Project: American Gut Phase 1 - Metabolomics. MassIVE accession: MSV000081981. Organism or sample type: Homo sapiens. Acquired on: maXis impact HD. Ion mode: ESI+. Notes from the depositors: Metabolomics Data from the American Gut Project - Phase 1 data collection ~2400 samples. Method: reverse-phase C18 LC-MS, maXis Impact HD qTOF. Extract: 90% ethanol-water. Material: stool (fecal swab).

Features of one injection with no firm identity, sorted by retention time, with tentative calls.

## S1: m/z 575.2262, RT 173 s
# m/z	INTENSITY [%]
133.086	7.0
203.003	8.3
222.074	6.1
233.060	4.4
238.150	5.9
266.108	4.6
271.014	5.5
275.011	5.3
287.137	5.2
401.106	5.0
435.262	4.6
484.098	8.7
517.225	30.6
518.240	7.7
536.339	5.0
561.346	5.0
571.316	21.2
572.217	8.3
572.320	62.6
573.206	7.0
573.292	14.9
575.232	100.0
Not annotated.

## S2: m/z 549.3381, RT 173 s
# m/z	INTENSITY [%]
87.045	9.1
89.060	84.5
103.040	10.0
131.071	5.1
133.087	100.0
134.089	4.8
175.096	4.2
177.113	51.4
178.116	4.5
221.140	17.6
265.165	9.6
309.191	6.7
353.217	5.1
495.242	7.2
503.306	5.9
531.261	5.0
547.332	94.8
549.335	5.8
Fragments with one fitting formula: 131.071 C6H11O3+, 103.040 C4H7O3+, 89.060 C4H9O2+, 87.045 C4H7O2+. Often a marker: 89.060 (polyethylene glycol unit); isomers are possible.

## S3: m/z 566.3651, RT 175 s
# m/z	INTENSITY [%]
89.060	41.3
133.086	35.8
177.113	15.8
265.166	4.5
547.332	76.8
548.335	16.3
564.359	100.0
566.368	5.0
Fragments with one fitting formula: 89.060 C4H9O2+. Often a marker: 89.060 (polyethylene glycol unit); isomers are possible.

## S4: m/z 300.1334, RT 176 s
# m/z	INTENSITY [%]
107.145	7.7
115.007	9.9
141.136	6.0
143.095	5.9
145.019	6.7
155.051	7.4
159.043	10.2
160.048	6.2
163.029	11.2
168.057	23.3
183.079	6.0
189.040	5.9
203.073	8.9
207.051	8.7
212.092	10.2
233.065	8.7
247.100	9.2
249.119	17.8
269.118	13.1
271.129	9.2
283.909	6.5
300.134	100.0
Ion formula probably C11H19ClN7O+. This scan alone may not settle the call.

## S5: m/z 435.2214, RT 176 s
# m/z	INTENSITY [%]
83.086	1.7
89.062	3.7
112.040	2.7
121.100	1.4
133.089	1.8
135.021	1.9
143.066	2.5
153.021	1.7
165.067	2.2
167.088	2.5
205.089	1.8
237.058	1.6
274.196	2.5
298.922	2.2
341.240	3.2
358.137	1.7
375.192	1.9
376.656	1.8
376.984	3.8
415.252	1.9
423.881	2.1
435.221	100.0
Ion formula probably C18H36NaO10+. Another ion of the same compound would help confirm this.

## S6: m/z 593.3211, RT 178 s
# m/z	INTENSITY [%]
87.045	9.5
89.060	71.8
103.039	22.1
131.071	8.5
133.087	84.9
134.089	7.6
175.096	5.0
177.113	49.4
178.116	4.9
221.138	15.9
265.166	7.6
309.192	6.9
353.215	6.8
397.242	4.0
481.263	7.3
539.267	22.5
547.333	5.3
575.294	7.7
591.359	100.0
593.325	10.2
Fragments with one fitting formula: 103.039 C4H7O3+, 89.060 C4H9O2+. Often a marker: 89.060 (polyethylene glycol unit); isomers are possible.

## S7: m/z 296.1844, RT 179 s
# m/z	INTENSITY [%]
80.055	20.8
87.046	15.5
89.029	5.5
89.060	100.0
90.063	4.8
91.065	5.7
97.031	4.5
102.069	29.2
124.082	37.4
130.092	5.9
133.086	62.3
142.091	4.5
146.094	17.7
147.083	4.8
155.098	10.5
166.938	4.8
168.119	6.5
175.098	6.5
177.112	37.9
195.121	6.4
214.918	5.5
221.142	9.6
Tentative formulas, best first: C16H26NO4+, score 0.24. Fragments with one fitting formula: 89.060 C4H9O2+. Often a marker: 89.060 (polyethylene glycol unit); isomers are possible.

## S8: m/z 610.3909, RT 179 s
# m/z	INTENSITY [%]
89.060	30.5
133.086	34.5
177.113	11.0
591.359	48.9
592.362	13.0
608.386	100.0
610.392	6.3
Fragments with one fitting formula: 89.060 C4H9O2+. Often a marker: 89.060 (polyethylene glycol unit); isomers are possible.

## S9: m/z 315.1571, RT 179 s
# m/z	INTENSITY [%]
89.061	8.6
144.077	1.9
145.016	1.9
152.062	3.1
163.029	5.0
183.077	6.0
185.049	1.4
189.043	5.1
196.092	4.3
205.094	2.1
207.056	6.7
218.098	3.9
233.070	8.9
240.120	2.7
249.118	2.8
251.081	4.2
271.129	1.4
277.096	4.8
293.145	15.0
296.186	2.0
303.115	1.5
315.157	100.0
Ion formula probably C19H23O4+. This scan alone may not settle the call.

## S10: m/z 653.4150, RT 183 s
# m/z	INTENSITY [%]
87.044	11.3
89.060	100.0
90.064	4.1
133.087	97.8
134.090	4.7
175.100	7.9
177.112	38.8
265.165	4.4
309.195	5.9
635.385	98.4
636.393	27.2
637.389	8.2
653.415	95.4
Fragments with one fitting formula: 89.060 C4H9O2+, 87.044 C4H7O2+. Often a marker: 89.060 (polyethylene glycol unit); isomers are possible.

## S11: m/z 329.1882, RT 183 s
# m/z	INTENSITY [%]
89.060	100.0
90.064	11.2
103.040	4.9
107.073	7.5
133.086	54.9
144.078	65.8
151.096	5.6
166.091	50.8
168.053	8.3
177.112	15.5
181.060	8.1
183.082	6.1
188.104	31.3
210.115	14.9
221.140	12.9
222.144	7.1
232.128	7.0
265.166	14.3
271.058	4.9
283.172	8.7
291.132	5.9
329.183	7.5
Fragments with one fitting formula: 89.060 C4H9O2+. Often a marker: 89.060 (polyethylene glycol unit); isomers are possible.

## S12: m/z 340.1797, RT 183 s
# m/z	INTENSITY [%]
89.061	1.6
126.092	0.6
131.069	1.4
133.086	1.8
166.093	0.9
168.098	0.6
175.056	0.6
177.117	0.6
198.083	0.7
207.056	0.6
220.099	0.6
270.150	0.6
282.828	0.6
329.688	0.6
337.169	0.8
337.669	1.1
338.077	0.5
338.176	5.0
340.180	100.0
Fragments with one fitting formula: 126.092 C7H12NO+.

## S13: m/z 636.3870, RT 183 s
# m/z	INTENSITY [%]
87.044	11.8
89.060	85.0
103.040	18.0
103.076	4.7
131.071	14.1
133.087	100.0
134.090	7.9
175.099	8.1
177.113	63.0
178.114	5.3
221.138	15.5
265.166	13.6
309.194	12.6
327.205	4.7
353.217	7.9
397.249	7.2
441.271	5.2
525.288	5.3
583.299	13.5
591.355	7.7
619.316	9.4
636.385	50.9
Fragments with one fitting formula: 131.071 C6H11O3+, 89.060 C4H9O2+, 87.044 C4H7O2+. Often a marker: 89.060 (polyethylene glycol unit); isomers are possible.

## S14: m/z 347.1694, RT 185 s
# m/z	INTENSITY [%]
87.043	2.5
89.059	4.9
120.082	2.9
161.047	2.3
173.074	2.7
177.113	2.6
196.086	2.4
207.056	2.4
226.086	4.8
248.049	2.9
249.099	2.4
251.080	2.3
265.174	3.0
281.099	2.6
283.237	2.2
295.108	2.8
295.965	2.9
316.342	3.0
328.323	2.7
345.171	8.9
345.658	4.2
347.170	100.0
Fragments with one fitting formula: 89.059 C4H9O2+, 87.043 C4H7O2+. Often a marker: 89.059 (polyethylene glycol unit); isomers are possible.

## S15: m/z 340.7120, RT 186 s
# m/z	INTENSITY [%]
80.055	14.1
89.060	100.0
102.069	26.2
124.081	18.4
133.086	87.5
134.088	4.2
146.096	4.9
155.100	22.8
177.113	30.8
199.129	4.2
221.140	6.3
Fragments with one fitting formula: 89.060 C4H9O2+. Often a marker: 89.060 (polyethylene glycol unit); isomers are possible.
